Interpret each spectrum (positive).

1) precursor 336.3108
83.0857:13
85.1013:174 = C6H13+
89.0598:999
97.1012:23
99.1168:13
107.0703:55 = C4H11O3+
111.1167:15
133.0859:319
151.0965:720 = C6H15O4+
257.2475:24
319.2845:228 = C18H39O4+ loss of NH3
Call: Likely Triethylene Glycol Monododecyl Ether, CCCCCCCCCCCCOCCOCCOCCO or a close isomer (C18H38O4, [M+NH4]+). Class: Organooxygen compounds. Elutes at 11.0 min.
Possible structures for C18H38O4 [M+NH4]+ (probability): Triethylene Glycol Monododecyl Ether, CCCCCCCCCCCCOCCOCCOCCO 0.72; 2-[2-[2-(10-methylundecoxy)ethoxy]ethoxy]ethanol, CC(C)CCCCCCCCCOCCOCCOCCO 0.06; 2-[2-[2-(3-methylundecoxy)ethoxy]ethoxy]ethanol, CCCCCCCCC(C)CCOCCOCCOCCO 0.05; 2-[2-[2-(9-methylundecoxy)ethoxy]ethoxy]ethanol, CCC(C)CCCCCCCCOCCOCCOCCO 0.04; 2-[2-[2-(5-methylundecoxy)ethoxy]ethoxy]ethanol, CCCCCCC(C)CCCCOCCOCCOCCO 0.03; none of these 0.10

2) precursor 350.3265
85.1013:286 = C6H13+
87.0442:10
89.0598:885
97.1015:12
99.1167:17
107.0705:51 = C4H11O3+
107.0855:13
118.0731:11
133.0860:231
145.0645:13
151.0965:999 = C6H15O4+
163.0755:14
168.1376:12
309.2242:51
332.2363:14
333.3001:133 = C19H41O4+ loss of NH3
Call: [M+NH4]+ of C19H40O4; a weak lead is 2-[2-(2-tridecoxyethoxy)ethoxy]ethanol, CCCCCCCCCCCCCOCCOCCOCCO or something close to it. Class: Organooxygen compounds. Elutes at 11.0 min.
Possible structures for C19H40O4 [M+NH4]+ (probability): 2-[2-(2-tridecoxyethoxy)ethoxy]ethanol, CCCCCCCCCCCCCOCCOCCOCCO 0.57; none of these 0.43

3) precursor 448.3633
81.0700:68 = C6H9+
83.0856:24
89.0598:103
93.0701:61 = C7H9+
95.0855:51 = C7H11+
103.0753:158 = C5H11O2+
105.0335:33
105.0699:25
107.0856:72 = C8H11+
109.0645:26
109.1013:117 = C8H13+
119.0855:22
121.1006:23
123.1168:28
127.1116:64 = C8H15O+
133.0858:55
133.1012:80 = C10H13+
137.0960:27
139.1116:23
149.0958:26
151.1119:28
153.0911:21
154.1225:22
155.1070:24
163.0752:48 = C10H11O2+
165.1274:37
168.1381:57 = C10H18NO+
183.1378:100 = C11H19O2+
186.1487:100 = C10H20NO2+
199.1329:999 = C11H19O3+
200.1363:44
231.1738:22
259.1905:64 = C14H27O4+
275.1859:28
277.2010:32
327.2533:134
Call: Ion C24H50NO6+, likely [M+NH4]+ of C24H46O6; structure open. This scan alone may not settle the call. Elutes at 11.1 min.

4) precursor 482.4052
85.1013:30
87.0441:24
89.0598:999
107.0703:15
133.0860:634
151.0966:16
177.1122:169
195.1227:43 = C8H19O5+
199.1328:16
221.1382:12
239.1488:40
283.1753:554 = C12H27O7+
465.3801:12
Call: Ion C25H56NO7+, likely [M+NH4]+ of C25H52O7; structure open. Class: Organooxygen compounds. Elutes at 11.1 min.
Possible structures for C25H52O7 [M+NH4]+ (probability): CCCCCCCCCCCCCOCCOCCOCCOCCOCCOCCO 0.27; CCCCCCCCCCCC(C)OCCOCCOCCOCCOCCOCCO (in silico) 0.08; none of these 0.65

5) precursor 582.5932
254.2476:12
281.2953:343 = C18H37N2+
282.2793:999 = C18H36NO+
299.3059:222 = C18H39N2O+
310.3098:11
537.5354:195 = C34H69N2O2+ loss of C2H7N
Call: Ion C36H76N3O2+, likely [M+NH4]+ of C36H72N2O2; structure open. Elutes at 11.1 min.
Possible structures for C36H72N2O2 [M+NH4]+ (probability): N-[2-(hexadecanoylamino)ethyl]octadecanamide, CCCCCCCCCCCCCCCCCC(=O)NCCNC(=O)CCCCCCCCCCCCCCC 0.62; none of these 0.38

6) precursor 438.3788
85.1013:42 = C6H13+
87.0442:19
89.0598:999
107.0703:21
133.0859:706
151.0966:61 = C6H15O4+
177.1122:100
195.1228:48 = C8H19O5+
239.1490:711 = C10H23O6+
257.2476:11
421.3521:15
Call: Ion C23H52NO6+, likely [M+NH4]+ of C23H48O6; structure open. Class: Organooxygen compounds. Elutes at 11.1 min.
Possible structures for C23H48O6 [M+NH4]+ (probability): 2-[2-[2-[2-(2-tridecoxyethoxy)ethoxy]ethoxy]ethoxy]ethanol, CCCCCCCCCCCCCOCCOCCOCCOCCOCCO 0.20; CCCCCCCCCCCC(C)OCCOCCOCCOCCOCCO (in silico) 0.11; none of these 0.69

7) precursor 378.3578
81.0704:25
85.1014:63 = C6H13+
87.0442:73 = C4H7O2+
89.0598:873
90.0631:91
107.0704:58 = C4H11O3+
129.0180:31
133.0859:280
134.0896:55
151.0965:999 = C6H15O4+
159.1168:23
168.0773:22
177.1123:36
185.0804:25
191.1062:36
195.1231:198
196.1259:141
255.2319:998
318.0109:34
333.2235:126
337.2534:77
Call: [M+NH4]+ of C21H44O4; a weak lead is 2-[2-(2-pentadecoxyethoxy)ethoxy]ethanol, CCCCCCCCCCCCCCCOCCOCCOCCO or something close to it. Elutes at 11.1 min.
Possible structures for C21H44O4 [M+NH4]+ (probability): 2-[2-(2-pentadecoxyethoxy)ethoxy]ethanol, CCCCCCCCCCCCCCCOCCOCCOCCO 0.53; none of these 0.47

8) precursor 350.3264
85.1013:47 = C6H13+
87.0441:10
89.0598:861
107.0703:51 = C4H11O3+
133.0860:143
151.0966:999 = C6H15O4+
333.3005:15
Call: [M+NH4]+ of C19H40O4; a weak lead is 2-[2-(2-tridecoxyethoxy)ethoxy]ethanol, CCCCCCCCCCCCCOCCOCCOCCO or something close to it. Class: Organooxygen compounds. Elutes at 11.2 min.
Possible structures for C19H40O4 [M+NH4]+ (probability): 2-[2-(2-tridecoxyethoxy)ethoxy]ethanol, CCCCCCCCCCCCCOCCOCCOCCO 0.50; 2-[2-(2-tridecan-2-yloxyethoxy)ethoxy]ethanol, CCCCCCCCCCCC(C)OCCOCCOCCO 0.09; none of these 0.41

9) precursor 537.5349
281.2952:334 = C18H37N2+
282.2792:999 = C18H36NO+
299.3058:212 = C18H39N2O+
537.5350:69 = C34H69N2O2+ (precursor)
Call: Likely N-[2-(hexadecanoylamino)ethyl]hexadecanamide, CCCCCCCCCCCCCCCC(=O)NCCNC(=O)CCCCCCCCCCCCCCC or a close isomer (C34H68N2O2, [M+H]+). Class: Fatty Acyls. Elutes at 11.2 min.
Possible structures for C34H68N2O2 [M+H]+ (probability): N-[2-(hexadecanoylamino)ethyl]hexadecanamide, CCCCCCCCCCCCCCCC(=O)NCCNC(=O)CCCCCCCCCCCCCCC 0.73; 2-hexyl-N-[2-(2-hexyldecanoylamino)ethyl]decanamide, CCCCCCCCC(CCCCCC)C(=O)NCCNC(=O)C(CCCCCC)CCCCCCCC 0.04; none of these 0.23

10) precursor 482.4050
81.0701:32
83.0857:28
85.0650:16
85.1014:44 = C6H13+
87.0443:27
89.0598:999
93.0697:16
95.0492:20
95.0857:32
97.1012:26
105.0701:13
107.0705:17
107.0853:26
109.1012:37
111.1168:22
121.1010:17
123.1173:14
131.0860:19
133.0860:633
149.0960:25
151.0968:12
154.1224:78 = C9H16NO+
155.1259:29
161.1329:13
163.0757:21
172.1332:37
173.1178:16
177.1119:175
195.1229:34
199.1325:71 = C11H19O3+
200.1654:19
239.1492:31
271.2629:18
283.1751:526 = C12H27O7+
419.3741:16
465.3777:62 = C25H53O7+ loss of NH3
Call: Ion C25H56NO7+, likely [M+NH4]+ of C25H52O7; structure open. Class: Organooxygen compounds. Elutes at 11.2 min.
Possible structures for C25H52O7 [M+NH4]+ (probability): CCCCCCCCCCCCCOCCOCCOCCOCCOCCOCCO 0.28; CCCCCCCCCCCC(C)OCCOCCOCCOCCOCCOCCO (in silico) 0.06; none of these 0.66

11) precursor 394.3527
81.0701:10
84.0809:69
85.1011:15
89.0598:203
94.0651:15
95.0492:32
95.0856:13
107.0701:11
112.0757:999
113.0597:36
113.0709:18
130.0863:856
131.0700:13
133.0860:114
151.0967:18
177.1122:19
195.1228:217 = C8H19O5+
349.2552:12
377.3271:31
Call: Tentative composition C21H48NO5+. Elutes at 11.2 min.

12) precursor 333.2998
81.0701:112 = C6H9+
81.0837:59
83.0858:93 = C6H11+
85.1011:373 = C6H13+
89.0597:999
95.0854:108 = C7H11+
97.1012:66 = C7H13+
105.0697:108 = C8H9+
119.0853:89 = C9H11+
121.1009:104 = C9H13+
135.1171:89 = C10H15+
145.1016:65
151.0969:470 = C6H15O4+
161.0407:75
161.1322:83 = C12H17+
175.0574:159
187.1484:71
283.2419:178
301.2143:152
323.1493:70
Call: [M+H]+ of C19H40O4; a weak lead is 2-[2-(2-tridecoxyethoxy)ethoxy]ethanol, CCCCCCCCCCCCCOCCOCCOCCO or something close to it. Class: Organooxygen compounds. Elutes at 11.2 min.
Possible structures for C19H40O4 [M+H]+ (probability): 2-[2-(2-tridecoxyethoxy)ethoxy]ethanol, CCCCCCCCCCCCCOCCOCCOCCO 0.18; none of these 0.82

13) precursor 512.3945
81.0704:182 = C6H9+
85.0650:277 = C5H9O+
87.0444:70 = C4H7O2+
89.0598:578
93.0702:108 = C7H9+
95.0858:154 = C7H11+
97.0654:54 = C6H9O+
97.1015:64 = C7H13+
101.0600:52 = C5H9O2+
105.0702:98 = C8H9+
107.0860:166 = C8H11+
109.1018:158 = C8H13+
119.0856:63 = C9H11+
121.1012:207 = C9H13+
123.0810:73 = C8H11O+
123.1172:61 = C9H15+
125.0965:67 = C8H13O+
133.0858:487
133.1014:63 = C10H13+
135.0808:75 = C9H11O+
135.1170:51 = C10H15+
137.0972:64
147.1179:79
149.0969:162 = C10H13O+
154.1232:179 = C9H16NO+
161.1339:68
167.1068:230 = C10H15O2+
172.1333:245 = C9H18NO2+
173.1338:124
177.1131:85
182.1541:999 = C11H20NO+
200.1647:665 = C11H22NO2+
229.1806:73 = C13H25O3+
231.1744:68 = C16H23O+
257.2119:106 = C15H29O3+
327.2024:247
Call: Tentative composition C29H54NO6+. This scan alone may not settle the call. Elutes at 11.3 min.

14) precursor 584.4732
87.0441:37
89.0598:999 = C4H9O2+
107.0702:15
131.0705:18
133.0860:714 = C6H13O3+
177.1122:205 = C8H17O4+
221.1382:29
239.1494:14
283.1752:32
283.2821:12
327.2006:28
371.2278:265 = C16H35O9+
Call: [M+NH4]+ of C30H62O9; a weak lead is CCCCCCCCCCCCCCOCCOCCOCCOCCOCCOCCOCCOCCO or something close to it. Class: Organooxygen compounds. Elutes at 11.3 min.
Possible structures for C30H62O9 [M+NH4]+ (probability): CCCCCCCCCCCCCCOCCOCCOCCOCCOCCOCCOCCOCCO 0.60; none of these 0.40

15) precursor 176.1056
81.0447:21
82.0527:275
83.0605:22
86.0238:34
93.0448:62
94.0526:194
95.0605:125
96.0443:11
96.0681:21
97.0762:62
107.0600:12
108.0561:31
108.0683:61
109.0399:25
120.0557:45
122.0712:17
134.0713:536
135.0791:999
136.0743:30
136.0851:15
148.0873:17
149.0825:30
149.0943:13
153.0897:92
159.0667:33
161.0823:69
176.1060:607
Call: By mass alone: 161.0823 C8H9N4+, 134.0713 C7H8N3+. Elutes at 11.3 min.

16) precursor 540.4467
87.0442:29
89.0598:999
107.0705:19
131.0704:10
133.0860:791
151.0969:12
154.1229:19
171.1492:12
177.1123:172
195.1227:11
210.1851:29
211.1897:24
221.1379:26
239.1491:49 = C10H23O6+
283.1753:42 = C12H27O7+
327.2016:408 = C14H31O8+
Call: [M+NH4]+ of C28H58O8; a weak lead is CCCCCCCCCCCCCCOCCOCCOCCOCCOCCOCCOCCO or something close to it. Class: Organooxygen compounds. Elutes at 11.3 min.
Possible structures for C28H58O8 [M+NH4]+ (probability): CCCCCCCCCCCCCCOCCOCCOCCOCCOCCOCCOCCO 0.61; none of these 0.39

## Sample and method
Source given for the study: environmental samples
Acquired on: Q Exactive
Study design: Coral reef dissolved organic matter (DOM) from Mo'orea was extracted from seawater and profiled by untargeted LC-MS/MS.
Method: Q Exactive LC-MS/MS, PPL extract
Material: seawater DOM (PPL extract)
Setting: coral reef, Mo'orea
Title: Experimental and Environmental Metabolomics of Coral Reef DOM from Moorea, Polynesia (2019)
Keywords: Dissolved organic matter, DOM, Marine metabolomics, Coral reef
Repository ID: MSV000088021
